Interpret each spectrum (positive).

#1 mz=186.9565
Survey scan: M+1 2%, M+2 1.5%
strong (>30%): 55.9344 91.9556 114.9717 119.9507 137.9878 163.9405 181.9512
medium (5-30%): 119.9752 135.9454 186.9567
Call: Likely inorganic or metal-containing ion. (p = 0.80). Observed at 238 s. Energy setting: 30.

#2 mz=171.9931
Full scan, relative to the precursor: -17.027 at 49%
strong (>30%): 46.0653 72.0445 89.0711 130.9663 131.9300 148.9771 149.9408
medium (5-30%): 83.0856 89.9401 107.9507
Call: Likely inorganic or metal-containing ion. (p = 0.80). Observed at 238 s. Energy setting: 30.

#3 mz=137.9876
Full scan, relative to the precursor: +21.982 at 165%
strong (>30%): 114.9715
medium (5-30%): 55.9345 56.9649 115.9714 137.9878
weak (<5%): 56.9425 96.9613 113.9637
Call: Likely inorganic or metal-containing ion. (p = 0.80). Observed at 238 s. Energy setting: 30.

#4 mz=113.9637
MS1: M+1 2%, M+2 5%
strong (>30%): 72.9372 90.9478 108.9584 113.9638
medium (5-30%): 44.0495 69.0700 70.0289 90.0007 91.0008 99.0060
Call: Likely iron adduct ion: FeC2H4NO+. (p = 0.97). Observed at 239 s. Energy setting: 30.

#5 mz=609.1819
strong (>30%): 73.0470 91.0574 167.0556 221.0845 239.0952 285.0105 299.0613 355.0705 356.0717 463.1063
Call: Likely siloxane background ion. (p = 0.95) The spectrum may be mixed. Observed at 239 s. Energy setting: 30.

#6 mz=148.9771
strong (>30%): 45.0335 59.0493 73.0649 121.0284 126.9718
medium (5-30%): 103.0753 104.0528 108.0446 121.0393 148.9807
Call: Unknown. The spectrum may be mixed. Observed at 239 s. Energy setting: 30.

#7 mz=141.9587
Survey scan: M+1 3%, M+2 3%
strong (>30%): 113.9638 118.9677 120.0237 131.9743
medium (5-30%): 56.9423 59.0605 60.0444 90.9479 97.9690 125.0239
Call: Likely inorganic or metal-containing ion. (p = 0.80). Observed at 239 s. Energy setting: 30.

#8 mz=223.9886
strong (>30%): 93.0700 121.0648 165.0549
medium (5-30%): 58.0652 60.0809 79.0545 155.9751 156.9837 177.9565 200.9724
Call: No confident match or formula. The spectrum may be mixed. Observed at 239 s. Energy setting: 30.

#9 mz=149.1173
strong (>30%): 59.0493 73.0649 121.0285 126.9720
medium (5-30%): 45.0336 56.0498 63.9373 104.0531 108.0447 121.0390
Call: Best ion formula, uncertain: C7H17O3+. This spectrum alone may not be enough to confirm it. The spectrum may be mixed. Observed at 239 s. Energy setting: 30.

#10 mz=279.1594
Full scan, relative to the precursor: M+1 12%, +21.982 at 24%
strong (>30%): 149.0235 [C8H5O3+ (loss of C8H18O)]
medium (5-30%): 57.0700 [C4H9+] 81.0700 [C6H9+ (loss of C10H14O4)] 150.0272 219.0573
weak (<5%): 67.0545 95.0860 [C7H11+ (loss of C9H12O4)] 123.1167 [C9H15+ (loss of C7H8O4)] 143.0949 202.1084
Call: Tentatively Dibutyl phthalate, CCCCOC(=O)c1ccccc1C(=O)OCCCC or a related isomer (C16H22O4, [M+H]+). Likely class: Benzene and substituted derivatives. (p = 0.66). Observed at 240 s. Energy setting: 30.
Possible structures for C16H22O4 [M+H]+ (probability): Dibutyl phthalate, CCCCOC(=O)c1ccccc1C(=O)OCCCC, p=66% | Diisobutyl phthalate, CC(C)COC(=O)c1ccccc1C(=O)OCC(C)C, p=8% | other, p=26%

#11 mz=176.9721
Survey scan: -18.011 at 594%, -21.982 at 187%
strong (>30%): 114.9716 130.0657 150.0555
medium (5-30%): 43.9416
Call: Likely inorganic or metal-containing ion. This scan alone may not settle the call. (p = 0.78). Observed at 240 s. Energy setting: 30.

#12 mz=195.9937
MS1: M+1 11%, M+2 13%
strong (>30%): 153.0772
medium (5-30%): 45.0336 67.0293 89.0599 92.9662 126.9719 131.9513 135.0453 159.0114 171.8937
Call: No confident match or formula. Observed at 240 s. Energy setting: 30.

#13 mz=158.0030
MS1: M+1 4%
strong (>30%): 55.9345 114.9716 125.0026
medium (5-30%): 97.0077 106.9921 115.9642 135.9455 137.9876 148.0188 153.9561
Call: Likely inorganic or metal-containing ion. (p = 0.80). Observed at 240 s. Energy setting: 30.

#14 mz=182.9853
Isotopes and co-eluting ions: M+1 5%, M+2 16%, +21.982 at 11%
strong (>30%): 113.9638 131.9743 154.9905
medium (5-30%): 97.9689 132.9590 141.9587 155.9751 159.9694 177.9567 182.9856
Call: Likely inorganic or metal-containing ion. (p = 0.80). Observed at 240 s. Energy setting: 30.

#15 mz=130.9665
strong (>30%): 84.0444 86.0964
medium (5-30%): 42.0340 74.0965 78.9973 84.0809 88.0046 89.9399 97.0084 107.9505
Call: No confident match or formula. Observed at 240 s. Energy setting: 30.

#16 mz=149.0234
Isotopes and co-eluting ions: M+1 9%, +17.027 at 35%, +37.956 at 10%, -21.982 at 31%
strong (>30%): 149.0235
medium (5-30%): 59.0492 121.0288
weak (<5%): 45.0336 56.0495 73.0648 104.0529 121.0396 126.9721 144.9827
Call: Ion formula C8H5O3+; adduct and structure open. May be an in-source fragment. Observed at 240 s. Energy setting: 30.

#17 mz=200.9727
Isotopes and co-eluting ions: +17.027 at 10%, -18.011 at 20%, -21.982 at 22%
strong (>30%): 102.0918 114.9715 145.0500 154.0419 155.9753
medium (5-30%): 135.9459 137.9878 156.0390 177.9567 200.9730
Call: Likely inorganic or metal-containing ion. (p = 0.80). Observed at 241 s. Energy setting: 30.

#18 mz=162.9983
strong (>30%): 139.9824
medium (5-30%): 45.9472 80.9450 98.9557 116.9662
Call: Likely inorganic or metal-containing ion. (p = 0.80). Observed at 241 s. Energy setting: 30.

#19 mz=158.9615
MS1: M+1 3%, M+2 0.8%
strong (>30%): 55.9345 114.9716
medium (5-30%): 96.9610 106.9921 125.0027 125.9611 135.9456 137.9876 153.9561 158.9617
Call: Likely inorganic or metal-containing ion. (p = 0.80). Observed at 242 s. Energy setting: 30.

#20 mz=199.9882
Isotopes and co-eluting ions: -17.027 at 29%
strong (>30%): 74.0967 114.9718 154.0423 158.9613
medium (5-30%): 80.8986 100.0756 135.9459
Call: Likely iron adduct ion: FeC5H8N2O3+. This scan alone may not settle the call. (p = 0.93). Observed at 242 s. Energy setting: 30.

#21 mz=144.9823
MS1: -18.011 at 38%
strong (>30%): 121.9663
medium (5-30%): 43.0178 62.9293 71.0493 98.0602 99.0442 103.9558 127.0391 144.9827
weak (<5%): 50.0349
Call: Likely inorganic or metal-containing ion. (p = 0.80). Observed at 242 s. Energy setting: 30.

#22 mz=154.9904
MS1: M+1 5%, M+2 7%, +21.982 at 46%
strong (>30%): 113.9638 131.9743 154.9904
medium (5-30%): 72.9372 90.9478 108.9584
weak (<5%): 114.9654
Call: Likely inorganic or metal-containing ion. (p = 0.80). Observed at 242 s. Energy setting: 30.

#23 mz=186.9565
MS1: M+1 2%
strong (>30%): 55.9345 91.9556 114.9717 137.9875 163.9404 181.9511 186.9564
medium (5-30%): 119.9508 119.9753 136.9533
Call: Likely inorganic or metal-containing ion. (p = 0.80). Observed at 243 s. Energy setting: 30.

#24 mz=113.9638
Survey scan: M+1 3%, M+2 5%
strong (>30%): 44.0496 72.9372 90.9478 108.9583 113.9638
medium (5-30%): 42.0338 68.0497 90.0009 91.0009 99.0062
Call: Likely iron adduct ion: FeC2H4NO+. (p = 0.97). Observed at 243 s. Energy setting: 30.

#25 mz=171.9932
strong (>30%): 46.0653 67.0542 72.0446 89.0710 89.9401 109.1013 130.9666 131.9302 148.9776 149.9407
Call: Likely inorganic or metal-containing ion. This scan alone may not settle the call. (p = 0.78) The spectrum may be mixed. Observed at 243 s. Energy setting: 30.

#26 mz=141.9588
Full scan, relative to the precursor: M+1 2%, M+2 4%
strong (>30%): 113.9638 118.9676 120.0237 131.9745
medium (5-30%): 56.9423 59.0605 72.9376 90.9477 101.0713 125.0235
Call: Likely inorganic or metal-containing ion. (p = 0.80). Observed at 243 s. Energy setting: 30.

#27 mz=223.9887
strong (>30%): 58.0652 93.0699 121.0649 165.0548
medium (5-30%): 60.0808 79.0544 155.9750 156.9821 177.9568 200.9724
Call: Not annotated. The spectrum may be mixed. Observed at 243 s. Energy setting: 30.

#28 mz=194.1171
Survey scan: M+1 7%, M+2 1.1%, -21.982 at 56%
strong (>30%): 135.0442 [C8H7O2+ (loss of C3H9N)] 153.0772 194.1174 [C11H16NO2+ (precursor)]
medium (5-30%): 58.0652 [C3H8N+ (loss of C8H8O2)] 67.0293
weak (<5%): 45.0335 [C2H5O+ (loss of C9H11NO)] 89.0596 135.0656 136.0478 176.0704
Call: Best ion formula, uncertain: C11H16NO2+. (p = 0.66). Observed at 244 s. Energy setting: 30.

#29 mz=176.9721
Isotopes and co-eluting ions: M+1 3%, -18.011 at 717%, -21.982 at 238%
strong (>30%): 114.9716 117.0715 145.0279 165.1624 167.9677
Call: Likely inorganic or metal-containing ion. This scan alone may not settle the call. (p = 0.78). Observed at 244 s. Energy setting: 30.

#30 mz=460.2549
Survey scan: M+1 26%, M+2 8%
strong (>30%): 102.0914 [C5H12NO+]
medium (5-30%): 69.9845 73.0287 [C3H5O2+] 89.0598 [C4H9O2+] 123.1172 [C9H15+] 202.1087 370.8013 377.3234
Call: Likely formula C22H37NO9 ([M+H]+, ion C22H38NO9+). This scan alone may not settle the call. (p = 0.74). Observed at 244 s. Energy setting: 30.
Possible structures for C22H37NO9 [M+H]+ (probability): COC(=O)CCC(=O)OCCOC(=O)CCC(=O)OCCN1C(C)(C)CC(O)CC1(C)C (in silico), p=13% | other, p=87%

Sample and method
Mass spectrometer: Thermo Orbitrap Exploris 120
Group: thermophile
Treatment: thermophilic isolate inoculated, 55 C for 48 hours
Method: positive ion mode
Material: sterilized milk culture
Strain: isolate CR2
Run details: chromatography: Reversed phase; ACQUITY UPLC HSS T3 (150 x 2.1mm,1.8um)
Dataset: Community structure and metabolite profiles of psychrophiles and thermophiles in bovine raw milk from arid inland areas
